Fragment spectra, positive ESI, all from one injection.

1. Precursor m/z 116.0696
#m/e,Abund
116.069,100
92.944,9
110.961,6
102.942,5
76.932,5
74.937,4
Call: Best ion formula, uncertain: C5H10NO2+. A better scan would help confirm this. RT = 800 s

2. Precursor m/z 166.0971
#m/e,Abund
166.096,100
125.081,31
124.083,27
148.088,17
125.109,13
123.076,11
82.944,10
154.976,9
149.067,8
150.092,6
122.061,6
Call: Best ion formula, uncertain: C8H12N3O+. A better scan would help confirm this. RT = 801 s

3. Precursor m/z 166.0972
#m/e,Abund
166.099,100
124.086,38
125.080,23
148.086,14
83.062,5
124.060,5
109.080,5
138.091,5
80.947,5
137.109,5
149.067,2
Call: Neutral losses: H2O to 148.086, C2H2O to 124.086. No confident formula. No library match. RT = 802 s

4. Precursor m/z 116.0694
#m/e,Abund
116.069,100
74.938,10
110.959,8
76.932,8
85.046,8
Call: Best ion formula, uncertain: C5H10NO2+. RT = 802 s

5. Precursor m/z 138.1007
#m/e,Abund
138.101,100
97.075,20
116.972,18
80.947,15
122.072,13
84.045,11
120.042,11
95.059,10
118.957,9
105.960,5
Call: Best ion formula, uncertain: C7H12N3+. A better scan would help confirm this. RT = 803 s

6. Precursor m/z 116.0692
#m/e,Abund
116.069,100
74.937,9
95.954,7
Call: Best ion formula, uncertain: C5H10NO2+. A better scan would help confirm this. RT = 804 s

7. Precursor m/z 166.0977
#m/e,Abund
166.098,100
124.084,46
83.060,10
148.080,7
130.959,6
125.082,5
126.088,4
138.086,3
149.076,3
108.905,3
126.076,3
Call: Best ion formula, uncertain: C8H12N3O+. A better scan would help confirm this. RT = 805 s

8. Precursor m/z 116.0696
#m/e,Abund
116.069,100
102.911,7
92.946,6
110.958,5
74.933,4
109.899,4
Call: Best ion formula, uncertain: C5H10NO2+. RT = 806 s

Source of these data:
Source: Citrus sinensis
Instrument: maXis 4G
Preparation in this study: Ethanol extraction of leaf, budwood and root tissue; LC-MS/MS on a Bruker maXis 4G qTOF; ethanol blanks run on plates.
Health: Survivor
Genotype: rootstock Sour Orange
Strain: Parson Brown scion
Material: Leaf
Setting: orchard grove
Disease rating: 2.5
Extract: ethanol
Dataset: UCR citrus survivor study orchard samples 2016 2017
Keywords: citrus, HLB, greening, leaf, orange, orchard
